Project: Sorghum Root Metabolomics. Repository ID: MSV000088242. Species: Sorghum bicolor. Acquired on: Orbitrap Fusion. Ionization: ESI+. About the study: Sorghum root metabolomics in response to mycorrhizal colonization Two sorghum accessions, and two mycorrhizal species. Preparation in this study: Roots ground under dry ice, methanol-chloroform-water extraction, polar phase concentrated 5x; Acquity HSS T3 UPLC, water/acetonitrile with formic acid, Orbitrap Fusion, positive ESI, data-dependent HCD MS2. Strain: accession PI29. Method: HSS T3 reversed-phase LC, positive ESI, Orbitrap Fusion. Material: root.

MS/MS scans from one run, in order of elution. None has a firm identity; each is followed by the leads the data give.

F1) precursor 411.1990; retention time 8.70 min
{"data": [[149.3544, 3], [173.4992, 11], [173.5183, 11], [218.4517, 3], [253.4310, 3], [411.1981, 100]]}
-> The ion is C19H32NaO8+. This ion alone may not settle the call.

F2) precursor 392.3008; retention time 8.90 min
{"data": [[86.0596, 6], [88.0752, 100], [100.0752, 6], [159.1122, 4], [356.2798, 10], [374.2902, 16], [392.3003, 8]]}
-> Fragment formulas: 100.0752 C5H10NO+, 88.0752 C4H10NO+, 86.0596 C4H8NO+. C20H42NO6+; most likely C20H41NO6 as [M+H]+. No structure assigned. Estimated probability 0.90.

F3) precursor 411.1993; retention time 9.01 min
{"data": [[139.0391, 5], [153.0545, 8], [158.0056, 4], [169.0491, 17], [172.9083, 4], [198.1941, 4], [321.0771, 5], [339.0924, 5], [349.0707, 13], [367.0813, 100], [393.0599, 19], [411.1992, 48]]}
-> Small ions: 169.0491 C8H9O4+, 153.0545 C8H9O3+.

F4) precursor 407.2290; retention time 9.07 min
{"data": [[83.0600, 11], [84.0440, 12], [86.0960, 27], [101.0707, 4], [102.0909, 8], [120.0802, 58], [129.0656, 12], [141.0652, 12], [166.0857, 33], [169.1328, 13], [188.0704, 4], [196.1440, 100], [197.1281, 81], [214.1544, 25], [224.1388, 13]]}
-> Main product ions: 197.1281 C10H17N2O2+, 196.1440 C10H18N3O+, 166.0857 C9H12NO2+, 120.0802 C8H10N+. [M+H]+ of C20H30N4O5; a weak lead is Gln-Leu-Phe, CC(C)CC(NC(=O)C(N)CCC(N)=O)C(=O)NC(Cc1ccccc1)C(=O)O or something close to it. Estimated probability 0.52.
Possible structures for C20H30N4O5 [M+H]+ (probability): Gln-Leu-Phe, CC(C)CC(NC(=O)C(N)CCC(N)=O)C(=O)NC(Cc1ccccc1)C(=O)O, p=0.43; Gln-Ile-Phe, CCC(C)C(NC(=O)C(N)CCC(N)=O)C(=O)NC(Cc1ccccc1)C(=O)O, p=0.12; none of these, p=0.45

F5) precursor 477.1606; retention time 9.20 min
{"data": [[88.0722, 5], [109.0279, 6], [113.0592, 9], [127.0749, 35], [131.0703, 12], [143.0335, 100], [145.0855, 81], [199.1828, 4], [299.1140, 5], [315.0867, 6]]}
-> C20H29O13+; most likely C20H28O13 as [M+H]+. No structure assigned. Estimated probability 0.76.

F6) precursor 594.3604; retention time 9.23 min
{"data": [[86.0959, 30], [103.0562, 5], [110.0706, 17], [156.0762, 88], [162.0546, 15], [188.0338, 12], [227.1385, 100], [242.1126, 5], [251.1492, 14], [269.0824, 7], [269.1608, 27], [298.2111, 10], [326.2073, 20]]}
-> Small ions: 156.0762 C6H10N3O2+, 110.0706 C5H8N3+, 86.0959 C5H12N+. Possible markers: 110.0706 (histidine immonium), 86.0959 (leucine or isoleucine immonium).

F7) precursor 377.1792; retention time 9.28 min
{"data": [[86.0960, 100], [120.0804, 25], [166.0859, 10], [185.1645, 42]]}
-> Formula candidates: C21H27ClFN2O+ (score 0.22, explains 94%). Small ions: 166.0859 C9H12NO2+, 120.0804 C8H10N+, 86.0960 C5H12N+. Possible markers: 120.0804 (phenylalanine immonium), 86.0960 (leucine or isoleucine immonium).

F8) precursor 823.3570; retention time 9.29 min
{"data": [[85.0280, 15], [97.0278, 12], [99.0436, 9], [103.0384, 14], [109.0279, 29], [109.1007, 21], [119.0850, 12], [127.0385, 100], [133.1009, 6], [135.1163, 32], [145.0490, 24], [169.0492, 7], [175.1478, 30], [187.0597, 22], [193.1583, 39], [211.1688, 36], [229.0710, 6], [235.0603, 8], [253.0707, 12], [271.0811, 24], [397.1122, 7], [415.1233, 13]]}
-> Small ions: 135.1163 C10H15+, 127.0385 C6H7O3+, 109.0279 C6H5O2+.

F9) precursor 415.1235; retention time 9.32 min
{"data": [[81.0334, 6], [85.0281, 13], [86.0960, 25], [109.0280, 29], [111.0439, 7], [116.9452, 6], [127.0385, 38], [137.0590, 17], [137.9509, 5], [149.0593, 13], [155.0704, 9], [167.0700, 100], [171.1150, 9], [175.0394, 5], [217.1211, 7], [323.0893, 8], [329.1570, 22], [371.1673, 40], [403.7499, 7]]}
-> Small ions: 167.0700 C9H11O3+, 127.0385 C6H7O3+, 109.0280 C6H5O2+.

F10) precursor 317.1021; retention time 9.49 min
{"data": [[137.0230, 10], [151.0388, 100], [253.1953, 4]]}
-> C17H17O6+; most likely C17H16O6 as [M+H]+. No structure assigned. Estimated probability 0.79.

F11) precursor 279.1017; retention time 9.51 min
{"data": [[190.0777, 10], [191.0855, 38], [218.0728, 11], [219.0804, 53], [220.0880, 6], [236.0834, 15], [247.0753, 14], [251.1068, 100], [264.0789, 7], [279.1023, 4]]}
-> The ion is C18H15O3+. Estimated probability 1.00.

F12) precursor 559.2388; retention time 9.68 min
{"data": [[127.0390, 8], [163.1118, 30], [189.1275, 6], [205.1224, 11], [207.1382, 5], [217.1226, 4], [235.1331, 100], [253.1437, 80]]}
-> The ion is C26H39O13+.

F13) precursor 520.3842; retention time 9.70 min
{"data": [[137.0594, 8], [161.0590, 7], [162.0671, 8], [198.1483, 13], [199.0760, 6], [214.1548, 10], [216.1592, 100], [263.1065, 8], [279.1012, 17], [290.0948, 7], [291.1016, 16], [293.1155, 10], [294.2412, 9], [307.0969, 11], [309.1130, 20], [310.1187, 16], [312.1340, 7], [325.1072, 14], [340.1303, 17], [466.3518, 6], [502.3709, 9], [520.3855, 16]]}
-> Main product ions: 216.1592 C11H22NO3+, 198.1483 C11H20NO2+. Tentative composition C27H54NO8+. Estimated probability 0.51.

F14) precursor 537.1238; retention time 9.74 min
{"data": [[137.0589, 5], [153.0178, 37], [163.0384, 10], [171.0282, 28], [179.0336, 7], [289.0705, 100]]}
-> [M+H]+ of C24H24O14; a weak lead is O=C(O)CC(=O)OCC1OC(Oc2cc(O)c3c(c2)OC(c2ccc(O)c(O)c2)CC3=O)C(O)C(O)C1O or something close to it. Estimated probability 0.53.
Possible structures for C24H24O14 [M+H]+ (probability): O=C(O)CC(=O)OCC1OC(Oc2cc(O)c3c(c2)OC(c2ccc(O)c(O)c2)CC3=O)C(O)C(O)C1O, p=0.45; O=C(O)CC(=O)OCC1OC(Oc2ccc3c(c2O)OC(c2ccc(O)c(O)c2)CC3=O)C(O)C(O)C1O (in silico), p=0.05; O=C(O)CC(=O)OCC1OC(Oc2ccc(C3CC(=O)c4c(O)cc(O)cc4O3)cc2O)C(O)C(O)C1O (in silico), p=0.03; none of these, p=0.47

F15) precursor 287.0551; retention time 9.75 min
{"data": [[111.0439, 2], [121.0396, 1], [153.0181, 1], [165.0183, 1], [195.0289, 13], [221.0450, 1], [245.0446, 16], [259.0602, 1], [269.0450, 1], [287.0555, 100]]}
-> The ion is C15H11O6+.
